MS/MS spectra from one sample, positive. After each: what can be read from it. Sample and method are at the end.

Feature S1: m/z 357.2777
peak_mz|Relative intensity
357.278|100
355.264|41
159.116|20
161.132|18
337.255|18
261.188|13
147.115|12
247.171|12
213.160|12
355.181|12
Best ion formula, uncertain: C24H37O2+. tR 5.5 min.

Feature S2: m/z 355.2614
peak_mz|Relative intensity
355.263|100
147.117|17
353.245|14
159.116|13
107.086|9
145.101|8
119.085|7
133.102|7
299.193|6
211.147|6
Best ion formula, uncertain: C24H35O2+. Possibly formed in the source. tR 5.5 min.

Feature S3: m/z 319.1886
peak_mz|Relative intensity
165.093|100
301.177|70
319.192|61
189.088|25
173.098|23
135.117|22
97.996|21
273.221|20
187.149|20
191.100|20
The ion is C19H27O4+. This scan alone may not settle the call. tR 5.5 min.

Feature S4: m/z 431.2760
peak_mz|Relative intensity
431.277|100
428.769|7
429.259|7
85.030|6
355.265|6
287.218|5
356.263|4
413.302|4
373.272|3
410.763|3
Best ion formula, uncertain: C24H40NaO5+. tR 5.5 min.

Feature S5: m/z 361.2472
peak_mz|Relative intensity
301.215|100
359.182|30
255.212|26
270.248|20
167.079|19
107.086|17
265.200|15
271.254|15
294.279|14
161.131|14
Fragments with one fitting formula: 107.086 C8H11+. Formula candidates: C21H33N2O3+ 0.14. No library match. tR 5.6 min.

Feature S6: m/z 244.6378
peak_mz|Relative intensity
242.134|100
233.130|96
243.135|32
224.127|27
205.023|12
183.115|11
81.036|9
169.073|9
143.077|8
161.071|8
Formula: undetermined. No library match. tR 5.6 min.

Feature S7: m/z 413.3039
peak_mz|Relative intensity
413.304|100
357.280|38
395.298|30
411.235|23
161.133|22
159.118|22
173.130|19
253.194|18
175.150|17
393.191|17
The ion is C27H41O3+. tR 5.6 min.

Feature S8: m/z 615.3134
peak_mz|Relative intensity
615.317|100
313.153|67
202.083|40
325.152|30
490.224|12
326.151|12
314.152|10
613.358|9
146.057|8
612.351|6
Likely formula C33H44N4O6 ([M+Na]+, ion C33H44N4NaO6+). Likely class: Tetrapyrroles and derivatives. tR 5.7 min.
Chance of each structure for C33H44N4O6 [M+Na]+: Urobilinogen, CCC1=C(C)C(Cc2[nH]c(Cc3[nH]c(CC4NC(=O)C(C)=C4CC)c(C)c3CCC(=O)O)c(CCC(=O)O)c2C)NC1=O, p=0.47; something else, p=0.53

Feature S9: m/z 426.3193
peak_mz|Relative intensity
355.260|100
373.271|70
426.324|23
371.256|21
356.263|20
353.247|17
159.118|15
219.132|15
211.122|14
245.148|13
Best ion formula, uncertain: C24H44NO5+. tR 5.7 min.

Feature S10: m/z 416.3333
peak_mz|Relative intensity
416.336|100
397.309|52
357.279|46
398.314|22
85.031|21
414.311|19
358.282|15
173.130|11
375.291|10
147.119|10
Formula: undetermined. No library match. tR 5.7 min.

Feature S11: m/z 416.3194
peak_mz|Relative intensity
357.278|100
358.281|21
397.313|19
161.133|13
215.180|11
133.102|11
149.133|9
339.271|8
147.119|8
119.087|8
Fragments with one fitting formula: 161.133 C12H17+, 149.133 C11H17+, 133.102 C10H13+. Formula: undetermined. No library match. tR 5.7 min.

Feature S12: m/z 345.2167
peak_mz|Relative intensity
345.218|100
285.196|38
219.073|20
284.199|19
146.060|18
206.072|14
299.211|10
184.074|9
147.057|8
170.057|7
Best ion formula, uncertain: C20H29N2O3+. tR 5.7 min.

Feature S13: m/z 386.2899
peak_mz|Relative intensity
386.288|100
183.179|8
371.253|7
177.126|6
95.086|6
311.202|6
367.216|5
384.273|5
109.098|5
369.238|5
The ion is C21H40NO5+. This scan alone may not settle the call. tR 5.8 min.

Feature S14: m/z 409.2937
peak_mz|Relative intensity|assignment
355.262|100|C24H35O2+ loss of 3 H2O
373.273|56|C24H37O3+ loss of 2 H2O
356.268|21|
391.285|18|C24H39O4+ loss of H2O
147.118|16|C11H15+
161.132|12|C12H17+
392.291|11|C24H40O4+•
153.091|11|C9H13O2+
161.098|9|
171.118|9|C13H15+
[M+H]+ of C24H40O5; probably Muricholic acid, CC(CCC(=O)O)C1CCC2C3C(O)C(O)C4CC(O)CCC4(C)C3CCC12C or a near isomer. tR 5.8 min.
Chance of each structure for C24H40O5 [M+H]+: Muricholic acid, CC(CCC(=O)O)C1CCC2C3C(O)C(O)C4CC(O)CCC4(C)C3CCC12C, p=0.17; 3alpha,11beta,12beta-Trihydroxy-5beta-cholan-24-oic Acid, CC(CCC(=O)O)C1CCC2C3CCC4CC(O)CCC4(C)C3C(O)C(O)C12C, p=0.04; 3beta,5alpha,6beta-Trihydroxycholan-24-oic Acid, CC(CCC(=O)O)C1CCC2C3CC(O)C4(O)CC(O)CCC4(C)C3CCC12C, p=0.03; something else, p=0.76

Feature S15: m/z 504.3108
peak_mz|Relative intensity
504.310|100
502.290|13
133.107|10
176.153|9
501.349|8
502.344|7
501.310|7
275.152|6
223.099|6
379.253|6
The ion is C27H47NNaO4S+. Another ion of the same compound would help confirm this. tR 5.8 min.

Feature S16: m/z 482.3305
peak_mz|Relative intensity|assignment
428.298|100|C27H42NOS+ loss of 3 H2O
482.330|55|C27H48NO4S+ precursor
446.308|55|C27H44NO2S+ loss of 2 H2O
337.251|34|
429.304|26|
464.321|25|C27H46NO3S+ loss of H2O
75.028|18|
447.311|16|
319.241|14|C24H31+
227.141|12|
Tentatively CSCCNC(=O)CCC(C)C1CCC2C3C(O)CC4CC(O)CCC4(C)C3CC(O)C12C or a related isomer (C27H47NO4S, [M+H]+). Likely class: Steroids and steroid derivatives. tR 5.9 min.
Chance of each structure for C27H47NO4S [M+H]+: CSCCNC(=O)CCC(C)C1CCC2C3C(O)CC4CC(O)CCC4(C)C3CC(O)C12C, p=0.41; CSCCNC(=O)CCC(C)C1CCC2C3C(O)C(O)C4CC(O)CCC4(C)C3CCC12C, p=0.12; something else, p=0.47

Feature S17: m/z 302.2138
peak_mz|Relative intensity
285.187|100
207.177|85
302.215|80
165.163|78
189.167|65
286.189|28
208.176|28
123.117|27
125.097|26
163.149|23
Best ion formula, uncertain: C16H32NO2S+. This scan alone may not settle the call. tR 5.9 min.

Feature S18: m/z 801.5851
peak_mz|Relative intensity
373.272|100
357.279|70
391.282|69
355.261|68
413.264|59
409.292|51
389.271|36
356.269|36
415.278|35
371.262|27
Formula: undetermined. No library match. tR 5.9 min.

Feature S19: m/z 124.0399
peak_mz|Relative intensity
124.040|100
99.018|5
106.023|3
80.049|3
Best ion formula, uncertain: C6H6NO2+. This scan alone may not settle the call. tR 5.9 min.

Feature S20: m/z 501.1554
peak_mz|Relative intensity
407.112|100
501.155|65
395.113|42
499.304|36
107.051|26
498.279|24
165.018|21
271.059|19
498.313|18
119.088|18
Best ion formula, uncertain: C29H25O8+. This scan alone may not settle the call. tR 5.9 min.

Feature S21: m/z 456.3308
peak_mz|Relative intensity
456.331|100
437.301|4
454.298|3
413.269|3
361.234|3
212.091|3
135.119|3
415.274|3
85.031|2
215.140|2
Best ion formula, uncertain: C25H46NO6+. This scan alone may not settle the call. tR 5.9 min.

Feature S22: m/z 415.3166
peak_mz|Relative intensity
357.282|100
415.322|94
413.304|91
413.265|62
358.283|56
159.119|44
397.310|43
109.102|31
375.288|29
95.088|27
Fragments with one fitting formula: 109.102 C8H13+. Formula: undetermined. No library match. tR 6.0 min.

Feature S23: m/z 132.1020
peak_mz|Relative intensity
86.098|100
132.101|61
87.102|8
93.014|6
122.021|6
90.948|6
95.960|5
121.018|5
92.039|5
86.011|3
The ion is C6H14NO2+. This scan alone may not settle the call. tR 6.0 min.

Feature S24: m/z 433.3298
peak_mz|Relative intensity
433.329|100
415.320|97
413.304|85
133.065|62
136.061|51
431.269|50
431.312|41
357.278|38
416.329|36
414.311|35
Best ion formula, uncertain: C27H45O4+. tR 6.0 min.

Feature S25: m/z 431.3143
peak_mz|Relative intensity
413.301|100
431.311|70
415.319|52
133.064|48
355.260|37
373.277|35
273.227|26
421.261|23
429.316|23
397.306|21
Formula: undetermined. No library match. tR 6.0 min.

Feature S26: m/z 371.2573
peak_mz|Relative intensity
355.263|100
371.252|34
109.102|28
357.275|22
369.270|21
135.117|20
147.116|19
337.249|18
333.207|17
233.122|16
The ion is C24H35O3+. Much of the strong signal is not assigned to this ion. tR 6.0 min.

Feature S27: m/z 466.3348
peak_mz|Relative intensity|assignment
430.314|100|C27H44NOS+ loss of 2 H2O
448.326|84|C27H46NO2S+ loss of H2O
466.336|56|C27H48NO3S+ precursor
431.316|34|
464.334|25|
175.149|22|C13H19+
449.321|20|
213.165|20|C16H21+
463.358|19|
321.254|17|
Best ion formula, uncertain: C27H48NO3S+. tR 6.0 min.
Chance of each structure for C27H47NO3S [M+H]+: CSCCNC(=O)CCC(C)C1CCC2C3C(O)CC4CC(O)CCC4(C)C3CCC12C, p=0.06; CSCCNC(=O)CCC(C)C1CCC2C3CCC4CC(O)CCC4(C)C3CC(O)C12C, p=0.06; something else, p=0.88

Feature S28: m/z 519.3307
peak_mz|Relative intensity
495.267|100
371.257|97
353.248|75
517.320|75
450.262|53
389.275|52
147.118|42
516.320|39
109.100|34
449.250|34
Best ion formula, uncertain: C30H47O7+. tR 6.1 min.

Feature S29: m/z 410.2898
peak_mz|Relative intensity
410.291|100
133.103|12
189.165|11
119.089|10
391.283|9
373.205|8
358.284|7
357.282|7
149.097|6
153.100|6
Best ion formula, uncertain: C23H40NO5+. This scan alone may not settle the call. tR 6.1 min.

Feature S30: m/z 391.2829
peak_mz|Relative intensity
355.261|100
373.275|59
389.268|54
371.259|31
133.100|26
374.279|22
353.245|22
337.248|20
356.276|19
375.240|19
Precursor loses H2O to 373.275, 2 H2O to 355.261. Formula: undetermined. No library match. tR 6.1 min.

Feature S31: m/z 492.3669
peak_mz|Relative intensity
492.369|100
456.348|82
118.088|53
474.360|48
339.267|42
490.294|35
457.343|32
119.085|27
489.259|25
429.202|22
The ion is C29H50NO5+. Much of the strong signal is not assigned to this ion. tR 6.1 min.

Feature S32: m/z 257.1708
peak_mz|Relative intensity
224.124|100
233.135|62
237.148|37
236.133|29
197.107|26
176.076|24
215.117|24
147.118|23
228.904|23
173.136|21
Formula: undetermined. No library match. tR 6.2 min.

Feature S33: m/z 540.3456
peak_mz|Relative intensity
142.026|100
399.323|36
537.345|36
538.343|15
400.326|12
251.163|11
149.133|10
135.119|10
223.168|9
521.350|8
Fragments with one fitting formula: 149.133 C11H17+. Formula: undetermined. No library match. tR 6.2 min.

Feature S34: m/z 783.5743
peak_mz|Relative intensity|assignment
391.283|100|C24H39O4+
373.273|44|C24H37O3+
355.262|37|C24H35O2+
309.257|29|C23H33+
392.288|23|
357.277|21|C24H37O2+
374.275|12|
356.263|8|
375.285|7|
310.261|7|
Best ion formula, uncertain: C48H79O8+. This scan alone may not settle the call. tR 6.2 min.

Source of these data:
Species: Mus musculus
Mass spectrometer: maXis
This injection: antibiotics: none; material: feces; extract: ethanol-water (9:1); treatment: high-fat diet; health: NASH driven HCC, TGFbrko; strain: FVB; method: reverse phase C18, ESI positive, maXis Impact HD; time: 5 months
Data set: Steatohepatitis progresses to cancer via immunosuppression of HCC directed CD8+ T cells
